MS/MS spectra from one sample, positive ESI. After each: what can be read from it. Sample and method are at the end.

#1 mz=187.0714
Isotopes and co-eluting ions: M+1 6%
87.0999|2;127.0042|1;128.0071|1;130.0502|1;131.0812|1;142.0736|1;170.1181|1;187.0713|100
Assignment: Composition C7H11N2O4+; not identified further. This scan alone may not settle the call. Observed at 9.0 min. CE 30.

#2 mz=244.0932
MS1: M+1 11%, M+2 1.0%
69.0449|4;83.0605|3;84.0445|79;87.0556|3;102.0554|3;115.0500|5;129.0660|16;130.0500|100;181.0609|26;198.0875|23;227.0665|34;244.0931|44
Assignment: [M+H]+ of C9H13N3O5, probably gamma-Glutamyl-beta-cyanoalanine, N#CCC(NC(=O)CCC(N)C(=O)O)C(=O)O. Class: Carboxylic acids and derivatives. Observed at 9.0 min. CE 30.
Possible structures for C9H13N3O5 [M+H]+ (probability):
gamma-Glutamyl-beta-cyanoalanine, N#CCC(NC(=O)CCC(N)C(=O)O)C(=O)O: 74%
something else: 26%
Fragment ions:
244.0931 = precursor
227.0665 = C9H11N2O5+ loss of NH3
198.0875 = C8H12N3O3+ loss of CH2O2
181.0609 = C8H9N2O3+ loss of CH5NO2
130.0500 = C5H8NO3+ loss of C4H6N2O2
129.0660 = C5H9N2O2+ loss of C4H5NO3
115.0500 = C4H7N2O2+ loss of C5H7NO3
84.0445 = C4H6NO+ loss of C5H8N2O4

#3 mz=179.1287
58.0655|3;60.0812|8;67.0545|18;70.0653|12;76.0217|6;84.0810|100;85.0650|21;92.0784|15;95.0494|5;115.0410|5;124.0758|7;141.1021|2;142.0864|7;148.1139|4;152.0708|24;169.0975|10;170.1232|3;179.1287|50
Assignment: Likely multiply charged ion. This ion alone may not settle the call. Observed at 9.1 min. CE 30.

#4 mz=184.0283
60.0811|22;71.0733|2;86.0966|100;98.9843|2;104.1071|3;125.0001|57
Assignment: Fragments with one fitting formula: 60.0811 C3H10N+. The spectrum may be mixed. Observed at 9.1 min. CE 30.

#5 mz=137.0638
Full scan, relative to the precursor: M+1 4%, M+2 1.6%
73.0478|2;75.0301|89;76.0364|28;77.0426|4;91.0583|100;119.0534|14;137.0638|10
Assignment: Mass differences fit H2O to 119.0534, CH2O2 to 91.0583. Observed at 9.1 min. CE 30.

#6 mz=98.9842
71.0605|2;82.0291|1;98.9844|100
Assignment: Composition H4O4P+; not identified further. May be an in-source fragment. Observed at 9.1 min. CE 30.

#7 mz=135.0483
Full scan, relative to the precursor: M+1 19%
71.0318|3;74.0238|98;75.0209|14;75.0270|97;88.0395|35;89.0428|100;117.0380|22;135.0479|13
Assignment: Composition C4H8NO4+; not identified further. What was isolated is the M+1 isotope of that ion. Observed at 9.1 min. CE 30.

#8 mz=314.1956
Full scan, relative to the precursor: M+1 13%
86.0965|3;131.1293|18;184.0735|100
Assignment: Fragments with one fitting formula: 131.1293 C5H15N4+. Formula candidates: C15H25N5NaO+ (100% of fragment height). Observed at 9.1 min. CE 30.

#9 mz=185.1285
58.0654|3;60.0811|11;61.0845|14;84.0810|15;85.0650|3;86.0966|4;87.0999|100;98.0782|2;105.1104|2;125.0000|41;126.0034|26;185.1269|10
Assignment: Best ion formula, uncertain: C9H17N2O2+. The spectrum may be mixed. Observed at 9.1 min. CE 30.

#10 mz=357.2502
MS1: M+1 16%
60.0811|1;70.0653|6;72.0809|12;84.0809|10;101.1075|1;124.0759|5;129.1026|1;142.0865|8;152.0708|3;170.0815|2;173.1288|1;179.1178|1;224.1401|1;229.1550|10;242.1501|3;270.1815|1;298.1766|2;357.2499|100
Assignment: Likely formula C17H32N4O4 ([M+H]+, ion C17H33N4O4+). This spectrum alone may not be enough to confirm it. Observed at 9.1 min. CE 30.
Fragment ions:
357.2499 = precursor
298.1766 = C14H24N3O4+ loss of C3H9N
270.1815 = C13H24N3O3+ loss of C4H9NO
242.1501 = C11H20N3O3+ loss of C6H13NO
229.1550 = C11H21N2O3+ loss of C6H12N2O
224.1401 = C11H18N3O2+ loss of C6H15NO2
179.1178 = C10H15N2O+ loss of C7H18N2O3
173.1288 = C8H17N2O2+ loss of C9H16N2O2
170.0815 = C8H12NO3+ loss of C9H21N3O
152.0708 = C8H10NO2+
142.0865 = C7H12NO2+
129.1026 = C6H13N2O+
124.0759 = C7H10NO+
101.1075 = C5H13N2+
84.0809 = C5H10N+
72.0809 = C4H10N+
70.0653 = C4H8N+
60.0811 = C3H10N+

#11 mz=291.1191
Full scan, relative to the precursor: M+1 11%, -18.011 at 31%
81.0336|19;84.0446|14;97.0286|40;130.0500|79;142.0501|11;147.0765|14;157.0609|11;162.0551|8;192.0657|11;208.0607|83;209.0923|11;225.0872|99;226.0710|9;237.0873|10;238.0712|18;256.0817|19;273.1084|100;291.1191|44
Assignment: Likely formula C11H18N2O7 ([M+H]+, ion C11H19N2O7+). Class: Carboxylic acids and derivatives. Observed at 9.1 min. CE 30.
Possible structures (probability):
Chrysopine, NC(=O)CCC1NCC2(OCC(O)C(O)C2O)OC1=O as [M+H]+: 25%
NC(=O)CCC(NCC(=O)C(O)C(O)C(O)CO)C(=O)O as [M+H-H2O]+: 21%
something else: 54%
Fragment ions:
291.1191 = precursor
273.1084 = C11H17N2O6+ loss of H2O
256.0817 = C11H14NO6+ loss of H2O + NH3
238.0712 = C11H12NO5+ loss of 2 H2O + NH3
237.0873 = C11H13N2O4+ loss of 3 H2O
226.0710 = C10H12NO5+ loss of CH7NO2
225.0872 = C10H13N2O4+ loss of CH6O3
209.0923 = C10H13N2O3+ loss of CH6O4
208.0607 = C10H10NO4+ loss of CH9NO3
192.0657 = C10H10NO3+ loss of CH9NO4
162.0551 = C9H8NO2+ loss of C2H11NO5
157.0609 = C6H9N2O3+ loss of C5H10O4
147.0765 = C5H11N2O3+ loss of C6H8O4
142.0501 = C6H8NO3+ loss of C5H11NO4
130.0500 = C5H8NO3+ loss of C6H11NO4
97.0286 = C5H5O2+ loss of C6H14N2O5
84.0446 = C4H6NO+
81.0336 = C5H5O+

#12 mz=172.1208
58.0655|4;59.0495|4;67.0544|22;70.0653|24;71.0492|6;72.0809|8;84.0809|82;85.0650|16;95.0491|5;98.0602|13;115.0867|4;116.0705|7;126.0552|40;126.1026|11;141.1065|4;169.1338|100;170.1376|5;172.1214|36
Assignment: Fragments with one fitting formula: 126.1026 C6H12N3+, 116.0705 C5H10NO2+, 98.0602 C5H8NO+. Observed at 9.1 min. CE 30.

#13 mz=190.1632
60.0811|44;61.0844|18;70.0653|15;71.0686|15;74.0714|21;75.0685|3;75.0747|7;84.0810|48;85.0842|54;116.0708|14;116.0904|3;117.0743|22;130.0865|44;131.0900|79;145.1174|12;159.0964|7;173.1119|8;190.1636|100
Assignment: Composition C9H21N2O2+; not identified further. What was isolated is the M+1 isotope of that ion. The spectrum may be mixed. Observed at 9.2 min. CE 30.

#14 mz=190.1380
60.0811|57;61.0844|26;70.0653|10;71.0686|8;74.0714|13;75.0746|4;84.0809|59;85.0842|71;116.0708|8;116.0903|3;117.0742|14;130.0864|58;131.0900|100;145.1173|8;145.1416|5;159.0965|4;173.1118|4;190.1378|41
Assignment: Composition C7H17N4O2+; not identified further. What was isolated is the M+1 isotope of that ion. The spectrum may be mixed. Observed at 9.2 min. CE 30.

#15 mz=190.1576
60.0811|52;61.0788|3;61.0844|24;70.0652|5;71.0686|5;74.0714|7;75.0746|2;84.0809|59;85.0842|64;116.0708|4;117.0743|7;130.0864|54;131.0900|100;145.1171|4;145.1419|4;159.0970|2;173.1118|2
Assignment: Fragments with one fitting formula: 84.0809 C5H10N+, 60.0811 C3H10N+. The spectrum may be mixed. Observed at 9.2 min. CE 30.

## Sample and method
Sample origin: Arabidopsis thaliana
MS platform: Thermo Q Exactive HF hybrid Orbitrap
Material: plant tissue
Method: HILIC amide, positive mode
Study: Arabidopsis Nit1 knockout metabolomics
